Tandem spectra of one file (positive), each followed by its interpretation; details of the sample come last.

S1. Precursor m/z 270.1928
strong (>30%): 211.1445 [C11H19N2O2+] 183.1500 [C10H19N2O+] 270.1923 [precursor]
medium (5-30%): 212.1474 253.1670 [C12H21N4O2+] 182.1632
-> [M+H]+ of C12H23N5O2; a weak lead is cyclo(L-Leu-Arg), CC(C)CC1NC(=O)C(CCCNC(=N)N)NC1=O or something close to it. Estimated probability 0.51. RT 106 s.
Ranked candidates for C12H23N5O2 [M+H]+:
- cyclo(L-Leu-Arg), CC(C)CC1NC(=O)C(CCCNC(=N)N)NC1=O (36%)
- CCC(C)C1NC(=O)C(CCCNC(=N)N)NC1=O (in silico) (8%)
- none of these (56%)

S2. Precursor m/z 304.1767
strong (>30%): 245.1278 [C14H17N2O2+] 217.1342 [C13H17N2O+]
medium (5-30%): 304.1773 [precursor] 246.1327 287.1503 [C15H19N4O2+] 175.0868 [C10H11N2O+] 200.1079 [C13H14NO+] 244.1421
weak (<5%): 259.1556 [C14H19N4O+] 218.1378 270.1885
-> Likely N=C(N)NCCCC1NC(=O)C(Cc2ccccc2)NC1=O or a close isomer (C15H21N5O2, [M+H]+). Estimated probability 0.74. RT 108 s.
Ranked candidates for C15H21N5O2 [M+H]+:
- N=C(N)NCCCC1NC(=O)C(Cc2ccccc2)NC1=O (74%)
- none of these (26%)

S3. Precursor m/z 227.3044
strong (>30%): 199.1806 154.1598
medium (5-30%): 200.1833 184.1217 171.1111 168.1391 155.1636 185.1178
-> No annotation. RT 344 s.

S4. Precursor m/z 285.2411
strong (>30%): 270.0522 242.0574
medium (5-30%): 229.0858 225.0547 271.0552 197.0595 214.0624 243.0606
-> Tentative composition C17H33O3+. RT 353 s.

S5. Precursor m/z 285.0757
strong (>30%): 285.0753 [precursor]
medium (5-30%): 229.0835 242.0568 [C14H10O4+•] 257.0816 [C15H13O4+] 270.0506 [C15H10O5+•]
weak (<5%): 167.0332 [C8H7O4+] 224.0462 [C14H8O3+•] 225.0537 [C14H9O3+]
-> The ion is C16H13O5+. Estimated probability 1.00. RT 543 s.

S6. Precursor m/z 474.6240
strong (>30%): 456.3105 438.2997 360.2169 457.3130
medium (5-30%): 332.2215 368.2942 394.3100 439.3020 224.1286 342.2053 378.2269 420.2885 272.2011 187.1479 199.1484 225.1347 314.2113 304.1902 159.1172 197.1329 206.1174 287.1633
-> Low-mass fragments fit 159.1172 C12H15+. RT 644 s.

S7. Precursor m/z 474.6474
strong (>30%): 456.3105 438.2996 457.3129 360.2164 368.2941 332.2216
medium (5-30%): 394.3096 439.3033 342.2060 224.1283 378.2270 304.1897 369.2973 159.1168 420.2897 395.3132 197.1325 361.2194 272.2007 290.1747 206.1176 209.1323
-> Low-mass fragments fit 159.1168 C12H15+. RT 646 s.

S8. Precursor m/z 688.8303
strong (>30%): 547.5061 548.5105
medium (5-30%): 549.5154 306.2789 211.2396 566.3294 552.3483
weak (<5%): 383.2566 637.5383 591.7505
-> Likely inorganic or metal-containing ion. Estimated probability 0.80. RT 922 s.

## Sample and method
Organism: Sorangium cellulosum
Mass spectrometer: maXis 4G
Medium: A medium
Extract: culture extract
Strain: So ceGT47
Method: auto-MS2
Project: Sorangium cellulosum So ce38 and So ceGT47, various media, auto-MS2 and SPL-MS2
